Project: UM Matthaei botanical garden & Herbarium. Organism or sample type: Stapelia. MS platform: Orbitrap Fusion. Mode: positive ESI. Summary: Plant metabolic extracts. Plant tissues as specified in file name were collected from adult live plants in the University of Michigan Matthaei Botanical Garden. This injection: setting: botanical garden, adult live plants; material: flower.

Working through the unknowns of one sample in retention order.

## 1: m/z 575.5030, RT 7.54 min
high, over 50%	575.503 [precursor]
mid, 15 to 50%	457.288 95.086 [C7H11+] 81.070 [C6H9+]
low, up to 15%	109.101 [C8H13+] 456.283 557.340 123.117 [C9H15+] 83.086 [C6H11+] 85.102 [C6H13+] 239.236 [C16H31O+] 145.086 [C7H13O3+] 263.236 [C18H31O+] 97.101 [C7H13+] 113.060 [C6H9O2+] 455.279 137.132 [C10H17+] 111.117 [C8H15+]
Result: The ion is C37H67O4+. This scan alone may not settle the call. Estimated probability 0.97.

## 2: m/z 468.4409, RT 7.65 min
high, over 50%	468.441 [precursor] 368.352 [C23H46NO2+]
mid, 15 to 50%	311.294 [C20H39O2+]
low, up to 15%	328.321 [C20H42NO2+] 62.061 [C2H8NO+] 85.065 [C5H9O+] 102.092 [C5H12NO+] 123.117 412.376 184.170
Result: Likely CCCCCCCCCCCCCCCCCC(=O)OCCN1C(C)(C)CC(O)CC1(C)C or a close isomer (C29H57NO3, [M+H]+). Likely class: Fatty Acyls. Estimated probability 0.71.
Chance of each structure for C29H57NO3 [M+H]+: CCCCCCCCCCCCCCCCCC(=O)OCCN1C(C)(C)CC(O)CC1(C)C: 71%; not listed: 29%

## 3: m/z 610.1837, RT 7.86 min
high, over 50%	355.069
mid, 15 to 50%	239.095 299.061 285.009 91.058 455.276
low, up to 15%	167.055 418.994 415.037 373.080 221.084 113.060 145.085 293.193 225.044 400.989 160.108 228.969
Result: Likely siloxane background ion. Estimated probability 0.95.

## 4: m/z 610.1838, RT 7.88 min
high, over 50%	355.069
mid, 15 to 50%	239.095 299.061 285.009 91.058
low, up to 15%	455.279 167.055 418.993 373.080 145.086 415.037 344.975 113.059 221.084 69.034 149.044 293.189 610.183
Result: Likely siloxane background ion. Estimated probability 0.95.

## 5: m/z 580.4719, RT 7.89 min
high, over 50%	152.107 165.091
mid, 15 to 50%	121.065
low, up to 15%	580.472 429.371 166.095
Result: Candidate ion formulas, none certain: C38H62NO3+ 0.87. If C38H62NO3+: fragment formulas: 165.091 C10H13O2+, 152.107 C9H14NO+, 121.065 C8H9O+. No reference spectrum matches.

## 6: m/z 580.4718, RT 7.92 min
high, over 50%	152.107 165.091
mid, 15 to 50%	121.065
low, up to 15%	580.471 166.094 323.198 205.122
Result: Candidate ion formulas, none certain: C38H62NO3+ 0.84. If C38H62NO3+: assigned ions: 165.091 C10H13O2+, 152.107 C9H14NO+, 121.065 C8H9O+. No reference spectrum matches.

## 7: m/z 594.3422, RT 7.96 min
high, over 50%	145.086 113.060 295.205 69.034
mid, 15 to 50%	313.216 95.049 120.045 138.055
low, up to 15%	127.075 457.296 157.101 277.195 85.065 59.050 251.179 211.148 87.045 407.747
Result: Candidate ion formulas, none certain: C35H48NO7+ 0.63. If C35H48NO7+: peaks explained: 457.296 C28H41O5+, 313.216 C21H29O2+, 295.205 C21H27O+, 277.195 C21H25+, 251.179 C19H23+, 211.148 C16H19+, 157.101 C12H13+, 145.086 C7H13O3+, 138.055 C7H8NO2+, 127.075 C7H11O2+, 120.045 C7H6NO+, 113.060 C6H9O2+, 95.049 C6H7O+, 87.045 C4H7O2+, 85.065 C5H9O+, 69.034 C4H5O+, 59.050 C3H7O+. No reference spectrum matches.

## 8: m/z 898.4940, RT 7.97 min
high, over 50%	97.065 [C6H9O+]
mid, 15 to 50%	295.205 [C21H27O+] 145.086 [C7H13O3+] 113.060 [C6H9O2+] 95.049 [C6H7O+]
low, up to 15%	69.034 [C4H5O+] 313.216 [C21H29O2+] 85.029 [C4H5O2+] 138.055 [C7H8NO2+] 120.044 [C7H6NO+] 79.055 [C6H7+] 161.081 [C7H13O4+] 277.194 111.044 157.101 127.075 129.055 99.044
Result: Best ion formula, uncertain: C49H72NO14+. Estimated probability 0.76.

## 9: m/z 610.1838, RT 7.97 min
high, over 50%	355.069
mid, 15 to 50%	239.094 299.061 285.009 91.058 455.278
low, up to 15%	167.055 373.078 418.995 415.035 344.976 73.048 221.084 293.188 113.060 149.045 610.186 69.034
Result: Likely siloxane background ion. Estimated probability 0.95.

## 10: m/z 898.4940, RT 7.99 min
high, over 50%	97.065 [C6H9O+]
mid, 15 to 50%	295.206 [C21H27O+] 145.086 [C7H13O3+] 95.050 [C6H7O+] 113.060 [C6H9O2+]
low, up to 15%	69.034 [C4H5O+] 313.217 [C21H29O2+] 85.029 [C4H5O2+] 138.055 [C7H8NO2+] 161.080 [C7H13O4+] 79.055 [C6H7+] 120.045 [C7H6NO+] 295.175 [C13H27O7+] 211.096 157.101 153.055 297.221 127.075
Result: Best ion formula, uncertain: C49H72NO14+. Estimated probability 0.76.

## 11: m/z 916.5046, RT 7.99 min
high, over 50%	97.065 [C6H9O+] 295.205 [C21H27O+]
mid, 15 to 50%	145.086 [C7H13O3+] 95.050 [C6H7O+] 113.060 [C6H9O2+] 313.216 [C21H29O2+]
low, up to 15%	138.055 [C7H8NO2+] 69.034 [C4H5O+] 277.194 [C21H25+] 638.231 637.223 418.379 157.102 [C12H13+] 85.029 [C4H5O2+] 101.060 [C5H9O2+] 129.055 [C6H9O3+] 269.152 251.169
Result: Ion C49H74NO15+, likely [M+H]+ of C49H73NO15; structure open. Likely class: Steroids and steroid derivatives. Estimated probability 0.75.
Chance of each structure for C49H73NO15 [M+H]+: COC1CC(OC2CCC3(C)C(=CCC4C3CC(OC(=O)c3ccccc3N)C3(C)C(C(C)=O)CCC43O)C2)OC(C)C1OC1CC(OC)C(OC2OC(C)C(O)C(OC)C2O)C(C)O1 (in silico): 11%; not listed: 89%

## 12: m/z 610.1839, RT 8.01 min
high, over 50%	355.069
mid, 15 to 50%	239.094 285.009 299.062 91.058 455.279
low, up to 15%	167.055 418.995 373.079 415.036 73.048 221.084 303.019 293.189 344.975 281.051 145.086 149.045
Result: Likely siloxane background ion. Estimated probability 0.95.

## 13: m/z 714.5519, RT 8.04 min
high, over 50%	262.253 [C18H32N+]
mid, 15 to 50%	573.487 [C37H65O4+] 516.477 [C34H62NO2+]
low, up to 15%	534.489 [C34H64NO3+] 95.086 [C7H11+] 250.252 [C17H32N+] 280.263 [C18H34NO+] 233.226 [C17H29+] 121.101 [C9H13+] 272.259 [C16H34NO2+] 518.496 [C34H64NO2+] 245.227 [C18H29+] 81.071 135.117 109.102 71.086 93.070 107.086
Result: A weak lead: HexCer 34:2;O3, C40H75NO9, [M+H]+. Estimated probability 0.63.

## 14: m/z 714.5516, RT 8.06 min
high, over 50%	262.253 [C18H32N+]
mid, 15 to 50%	573.487 [C37H65O4+] 516.478 [C34H62NO2+]
low, up to 15%	534.487 [C34H64NO3+] 280.263 [C18H34NO+] 250.252 [C17H32N+] 272.258 [C16H34NO2+] 95.086 [C7H11+] 245.227 [C18H29+] 121.101 [C9H13+] 233.226 [C17H29+] 109.101 [C8H13+] 504.477 119.086 696.535 81.071 93.070 71.086
Result: A weak lead: HexCer 34:2;O3, C40H75NO9, [M+H]+. Estimated probability 0.63.

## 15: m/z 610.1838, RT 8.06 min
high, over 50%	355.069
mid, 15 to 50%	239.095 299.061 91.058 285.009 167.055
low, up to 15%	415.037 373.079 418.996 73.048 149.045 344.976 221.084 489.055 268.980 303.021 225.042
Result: Likely siloxane background ion. Estimated probability 0.95.

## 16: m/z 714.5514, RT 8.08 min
high, over 50%	262.253 [C18H32N+]
mid, 15 to 50%	573.487 [C37H65O4+] 516.477 [C34H62NO2+]
low, up to 15%	534.487 [C34H64NO3+] 250.253 [C17H32N+] 280.263 [C18H34NO+] 272.258 [C16H34NO2+] 233.226 [C17H29+] 121.101 518.493 107.086 95.086 245.226 93.070 504.480 696.543 71.086 83.086
Result: A weak lead: HexCer 34:2;O3, C40H75NO9, [M+H]+. Estimated probability 0.63.

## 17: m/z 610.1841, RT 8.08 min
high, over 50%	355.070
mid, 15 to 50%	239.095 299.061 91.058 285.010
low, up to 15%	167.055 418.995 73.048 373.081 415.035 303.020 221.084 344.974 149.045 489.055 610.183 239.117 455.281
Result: Likely siloxane background ion. Estimated probability 0.95.

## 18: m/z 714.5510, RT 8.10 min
high, over 50%	262.253 [C18H32N+]
mid, 15 to 50%	573.488 [C37H65O4+] 516.477 [C34H62NO2+] 534.487 [C34H64NO3+]
low, up to 15%	280.263 [C18H34NO+] 250.252 [C17H32N+] 272.258 [C16H34NO2+] 245.226 [C18H29+] 233.227 [C17H29+] 504.476 [C33H62NO2+] 518.492 [C34H64NO2+] 121.101 [C9H13+] 95.086 [C7H11+] 109.101 [C8H13+] 81.070 107.086 57.071 93.070
Result: A weak lead: HexCer 34:2;O3, C40H75NO9, [M+H]+. Estimated probability 0.63.

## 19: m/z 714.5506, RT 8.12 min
high, over 50%	262.253 [C18H32N+]
mid, 15 to 50%	573.487 [C37H65O4+] 516.477 [C34H62NO2+]
low, up to 15%	534.489 [C34H64NO3+] 280.264 [C18H34NO+] 250.253 [C17H32N+] 272.258 [C16H34NO2+] 504.479 [C33H62NO2+] 95.086 [C7H11+] 121.101 [C9H13+] 245.226 [C18H29+] 233.225 [C17H29+] 518.494 81.070 135.117 109.101 83.086 107.086
Result: A weak lead: HexCer 34:2;O3, C40H75NO9, [M+H]+. Estimated probability 0.63.

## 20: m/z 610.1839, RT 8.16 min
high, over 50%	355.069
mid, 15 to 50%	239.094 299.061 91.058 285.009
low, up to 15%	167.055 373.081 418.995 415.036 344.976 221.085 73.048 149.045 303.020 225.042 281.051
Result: Likely siloxane background ion. Estimated probability 0.95.

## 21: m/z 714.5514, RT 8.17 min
high, over 50%	262.253 [C18H32N+]
mid, 15 to 50%	573.487 [C37H65O4+] 516.479 [C34H62NO2+]
low, up to 15%	534.487 [C34H64NO3+] 250.253 [C17H32N+] 280.263 [C18H34NO+] 272.259 [C16H34NO2+] 81.071 [C6H9+] 95.086 [C7H11+] 121.102 [C9H13+] 109.102 [C8H13+] 504.478 [C33H62NO2+] 233.227 [C17H29+] 67.055 107.086 245.228 518.496 149.133
Result: A weak lead: HexCer 34:2;O3, C40H75NO9, [M+H]+. Estimated probability 0.62.

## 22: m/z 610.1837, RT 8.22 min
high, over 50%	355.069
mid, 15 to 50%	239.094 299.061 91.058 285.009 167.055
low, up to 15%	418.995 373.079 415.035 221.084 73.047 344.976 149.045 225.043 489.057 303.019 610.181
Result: Likely siloxane background ion. Estimated probability 0.95.

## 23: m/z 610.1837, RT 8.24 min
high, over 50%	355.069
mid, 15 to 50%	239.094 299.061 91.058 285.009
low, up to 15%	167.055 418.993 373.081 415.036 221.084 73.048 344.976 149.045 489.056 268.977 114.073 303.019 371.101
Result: Likely siloxane background ion. Estimated probability 0.95.

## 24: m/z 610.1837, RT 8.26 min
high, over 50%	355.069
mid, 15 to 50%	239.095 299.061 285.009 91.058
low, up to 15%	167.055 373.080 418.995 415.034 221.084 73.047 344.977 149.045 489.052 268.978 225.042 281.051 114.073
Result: Likely siloxane background ion. Estimated probability 0.95.

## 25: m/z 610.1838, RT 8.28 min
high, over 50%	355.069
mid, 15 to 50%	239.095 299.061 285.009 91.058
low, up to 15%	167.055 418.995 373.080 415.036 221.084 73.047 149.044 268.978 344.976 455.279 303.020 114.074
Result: Likely siloxane background ion. Estimated probability 0.95.
